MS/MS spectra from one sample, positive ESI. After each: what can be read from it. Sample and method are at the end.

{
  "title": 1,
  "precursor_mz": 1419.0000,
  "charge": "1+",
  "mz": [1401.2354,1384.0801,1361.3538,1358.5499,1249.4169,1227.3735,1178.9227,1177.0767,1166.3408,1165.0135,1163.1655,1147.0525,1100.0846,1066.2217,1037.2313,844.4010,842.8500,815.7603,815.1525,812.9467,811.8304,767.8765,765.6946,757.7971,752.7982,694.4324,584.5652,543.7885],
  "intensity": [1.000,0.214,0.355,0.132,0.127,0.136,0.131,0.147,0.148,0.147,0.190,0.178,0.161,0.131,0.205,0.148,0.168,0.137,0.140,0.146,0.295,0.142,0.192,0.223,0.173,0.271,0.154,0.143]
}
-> Tentative composition C77H146NO17P2+. Much of the strong signal is not assigned to this ion. It comes off at 65.4 min.

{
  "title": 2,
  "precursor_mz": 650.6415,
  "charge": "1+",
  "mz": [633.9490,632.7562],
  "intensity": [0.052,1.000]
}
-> Tentative composition C42H84NO3+. It comes off at 65.5 min.

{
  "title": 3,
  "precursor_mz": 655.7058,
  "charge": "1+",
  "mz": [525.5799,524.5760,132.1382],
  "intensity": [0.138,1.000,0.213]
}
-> Likely inorganic or metal-containing ion. Estimated probability 0.80. It comes off at 65.5 min.

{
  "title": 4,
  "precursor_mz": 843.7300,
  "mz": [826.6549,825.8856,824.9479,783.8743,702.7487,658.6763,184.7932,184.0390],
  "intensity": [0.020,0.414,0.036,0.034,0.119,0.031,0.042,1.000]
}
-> Tentative composition C49H100N2O6P+. It comes off at 65.7 min.

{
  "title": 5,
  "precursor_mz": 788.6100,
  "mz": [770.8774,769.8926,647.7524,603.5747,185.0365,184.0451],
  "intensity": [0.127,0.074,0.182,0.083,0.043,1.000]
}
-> Tentative composition C44H87NO8P+. This scan alone may not settle the call. It comes off at 65.7 min.

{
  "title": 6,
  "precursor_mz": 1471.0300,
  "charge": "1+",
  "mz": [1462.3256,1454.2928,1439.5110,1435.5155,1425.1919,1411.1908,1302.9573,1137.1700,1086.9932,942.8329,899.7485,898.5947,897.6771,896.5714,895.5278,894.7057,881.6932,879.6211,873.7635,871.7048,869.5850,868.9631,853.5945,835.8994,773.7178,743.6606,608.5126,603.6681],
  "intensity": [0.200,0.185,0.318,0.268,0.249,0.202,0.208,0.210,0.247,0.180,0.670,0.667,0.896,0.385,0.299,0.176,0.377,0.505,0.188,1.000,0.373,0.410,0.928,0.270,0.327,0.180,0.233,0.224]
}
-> Tentative composition C81H150NO17P2+. Much of the strong signal is not assigned to this ion. It comes off at 65.7 min.

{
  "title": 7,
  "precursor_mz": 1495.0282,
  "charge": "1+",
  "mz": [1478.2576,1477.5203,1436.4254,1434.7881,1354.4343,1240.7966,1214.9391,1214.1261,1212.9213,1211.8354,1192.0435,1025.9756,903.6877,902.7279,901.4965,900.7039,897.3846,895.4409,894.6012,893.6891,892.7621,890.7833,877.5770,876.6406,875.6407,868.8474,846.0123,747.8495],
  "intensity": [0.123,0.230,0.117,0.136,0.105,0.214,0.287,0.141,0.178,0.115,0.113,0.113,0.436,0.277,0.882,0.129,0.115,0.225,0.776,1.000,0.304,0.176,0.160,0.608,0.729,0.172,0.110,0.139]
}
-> Tentative composition C83H150NO17P2+. Much of the strong signal is not assigned to this ion. It comes off at 65.8 min.

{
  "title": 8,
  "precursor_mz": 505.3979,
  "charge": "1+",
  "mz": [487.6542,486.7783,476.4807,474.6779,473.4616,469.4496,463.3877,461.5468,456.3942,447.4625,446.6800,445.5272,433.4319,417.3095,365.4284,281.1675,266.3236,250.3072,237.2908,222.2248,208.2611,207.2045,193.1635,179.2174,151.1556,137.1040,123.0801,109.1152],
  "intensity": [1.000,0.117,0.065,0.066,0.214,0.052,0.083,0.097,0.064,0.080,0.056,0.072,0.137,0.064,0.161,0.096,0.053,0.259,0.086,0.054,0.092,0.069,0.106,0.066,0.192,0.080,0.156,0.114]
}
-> Tentative composition C30H53N2O4+. This scan alone may not settle the call. Much of the strong signal is not assigned to this ion. It comes off at 65.8 min.

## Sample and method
Organism: Homo sapiens
MS platform: LTQ Orbitrap Velos
Run details: treatment: mock infection (control); time: 48 h; material: primary lung fibroblasts; method: lipidomics LC-MS/MS, HSST3 column, positive mode
Dataset: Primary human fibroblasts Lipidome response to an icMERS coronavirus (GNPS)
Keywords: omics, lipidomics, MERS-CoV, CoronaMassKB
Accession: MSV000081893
